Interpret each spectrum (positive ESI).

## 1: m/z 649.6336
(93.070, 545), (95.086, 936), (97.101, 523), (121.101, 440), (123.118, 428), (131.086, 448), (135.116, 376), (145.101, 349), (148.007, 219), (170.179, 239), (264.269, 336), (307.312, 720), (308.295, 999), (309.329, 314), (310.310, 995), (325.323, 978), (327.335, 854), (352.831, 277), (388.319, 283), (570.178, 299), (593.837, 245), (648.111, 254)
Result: Possibly a dimer of the ion at 325.323. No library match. No confident formula. Fragments with one fitting formula: 145.101 C11H13+, 121.101 C9H13+, 97.101 C7H13+, 95.086 C7H11+, 93.070 C7H9+. Retention 3632 s.

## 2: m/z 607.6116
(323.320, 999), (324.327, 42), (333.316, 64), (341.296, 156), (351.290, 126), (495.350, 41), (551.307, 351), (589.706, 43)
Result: The ion is C39H79N2O2+. This scan alone may not settle the call. Retention 3783 s.

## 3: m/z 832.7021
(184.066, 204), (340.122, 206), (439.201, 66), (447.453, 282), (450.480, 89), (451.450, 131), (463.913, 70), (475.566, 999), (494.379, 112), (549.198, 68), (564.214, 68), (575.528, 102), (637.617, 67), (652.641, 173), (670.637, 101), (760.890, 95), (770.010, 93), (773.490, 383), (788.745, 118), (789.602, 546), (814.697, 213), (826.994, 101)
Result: Best ion formula, uncertain: C48H97NO7P+. What was isolated is the M+2 isotope of that ion. Retention 3770 s.

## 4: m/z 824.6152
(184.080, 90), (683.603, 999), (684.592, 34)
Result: Best ion formula, uncertain: C47H87NO8P+. Retention 3591 s.

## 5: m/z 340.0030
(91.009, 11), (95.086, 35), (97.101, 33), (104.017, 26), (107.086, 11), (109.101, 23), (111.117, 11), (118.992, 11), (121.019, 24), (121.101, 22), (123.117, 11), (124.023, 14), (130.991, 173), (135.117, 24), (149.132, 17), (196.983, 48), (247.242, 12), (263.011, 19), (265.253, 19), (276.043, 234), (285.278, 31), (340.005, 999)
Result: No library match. No confident formula. Fragments with one fitting formula: 135.117 C10H15+, 121.101 C9H13+, 109.101 C8H13+, 97.101 C7H13+, 95.086 C7H11+. Retention 3540 s.

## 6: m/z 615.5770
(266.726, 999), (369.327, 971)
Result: The ion is C38H76N2NaO2+. Another ion of the same compound would help confirm this. Retention 3761 s.

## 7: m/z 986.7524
(91.054, 39), (93.070, 52) C7H9+, (95.086, 48) C7H11+, (97.065, 33), (107.086, 39), (121.101, 44) C9H13+, (135.117, 35), (279.268, 124) C19H35O+, (282.279, 506) C18H36NO+, (385.274, 140) C25H37O3+, (504.514, 753) C34H66NO+, (584.480, 42) C34H67NO4P+, (602.491, 999)
Result: Best ion formula, uncertain: C59H105NO8P+. Estimated probability 0.59. Retention 3823 s.
Chance of each structure for C59H104NO8P [M+H]+: CCC=CCC=CCC=CCC=CCC=CCC=CCCC(=O)OC(COC=CCCCCCCCCCCCCCC)COP(=O)(O)OCCNC(=O)CCCCCCCCCCCCCCC: 0.41; other: 0.59

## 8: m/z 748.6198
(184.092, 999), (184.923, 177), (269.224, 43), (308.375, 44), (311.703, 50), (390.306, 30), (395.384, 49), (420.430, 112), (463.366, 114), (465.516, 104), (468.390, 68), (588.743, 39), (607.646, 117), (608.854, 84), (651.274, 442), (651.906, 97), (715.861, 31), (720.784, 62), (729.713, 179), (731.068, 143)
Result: Best ion formula, uncertain: C42H87NO7P+. Another ion of the same compound would help confirm this. Much of the strong signal is not assigned to this ion. Retention 3547 s.

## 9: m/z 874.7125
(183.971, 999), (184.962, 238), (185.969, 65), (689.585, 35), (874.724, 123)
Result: Best ion formula, uncertain: C50H99NO8P+. What was isolated is the M+2 isotope of that ion. Retention 3869 s.

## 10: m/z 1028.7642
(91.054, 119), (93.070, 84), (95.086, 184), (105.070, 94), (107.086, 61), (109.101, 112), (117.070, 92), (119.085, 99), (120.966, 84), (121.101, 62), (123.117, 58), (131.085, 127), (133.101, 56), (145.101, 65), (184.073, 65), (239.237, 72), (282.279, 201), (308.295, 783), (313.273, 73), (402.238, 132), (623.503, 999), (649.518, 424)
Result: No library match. No confident formula. Fragments with one fitting formula: 145.101 C11H13+, 133.101 C10H13+, 131.085 C10H11+, 123.117 C9H15+, 121.101 C9H13+, 119.085 C9H11+, 117.070 C9H9+, 109.101 C8H13+, 107.086 C8H11+, 105.070 C8H9+, 95.086 C7H11+, 93.070 C7H9+, 91.054 C7H7+. Retention 3778 s.

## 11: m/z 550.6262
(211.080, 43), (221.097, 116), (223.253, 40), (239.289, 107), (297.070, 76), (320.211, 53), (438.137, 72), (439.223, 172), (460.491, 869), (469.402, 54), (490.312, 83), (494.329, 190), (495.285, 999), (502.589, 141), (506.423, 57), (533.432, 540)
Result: Best ion formula, uncertain: C38H80N+. Retention 3625 s.

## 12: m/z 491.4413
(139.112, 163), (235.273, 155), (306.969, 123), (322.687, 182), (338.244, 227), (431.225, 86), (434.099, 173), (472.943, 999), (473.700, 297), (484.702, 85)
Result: Best ion formula, uncertain: C30H60NaO3+. Another ion of the same compound would help confirm this. Retention 3657 s.

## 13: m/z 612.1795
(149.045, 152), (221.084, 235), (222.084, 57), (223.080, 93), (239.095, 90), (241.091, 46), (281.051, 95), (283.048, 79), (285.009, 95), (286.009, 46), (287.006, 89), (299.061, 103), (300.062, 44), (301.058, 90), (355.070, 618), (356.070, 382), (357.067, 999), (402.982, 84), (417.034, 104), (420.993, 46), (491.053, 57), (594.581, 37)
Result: Reads as siloxane background ion. This scan alone may not settle the call. Estimated probability 0.93. Retention 3502 s.

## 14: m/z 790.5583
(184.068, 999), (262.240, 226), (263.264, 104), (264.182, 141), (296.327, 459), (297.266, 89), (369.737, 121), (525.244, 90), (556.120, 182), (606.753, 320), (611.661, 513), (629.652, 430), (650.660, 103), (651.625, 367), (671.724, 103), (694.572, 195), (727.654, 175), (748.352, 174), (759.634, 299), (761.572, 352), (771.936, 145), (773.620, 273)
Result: Best ion formula, uncertain: C42H81NO10P+. Much of the strong signal is not assigned to this ion. Retention 3628 s.

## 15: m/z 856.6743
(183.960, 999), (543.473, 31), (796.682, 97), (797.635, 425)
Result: Best ion formula, uncertain: C49H95NO8P+. Retention 3689 s.

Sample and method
Source: Mus musculus
Acquired on: LTQ Orbitrap Velos
Sample metadata: method: LC-MS/MS lipidomics, positive mode, C18 150 mm; strain: C57BL/6J; treatment: West Nile virus E218A mutant; time: 6 days; material: brain cortex; extract: MPLEx chloroform/methanol, lipid phase
Title: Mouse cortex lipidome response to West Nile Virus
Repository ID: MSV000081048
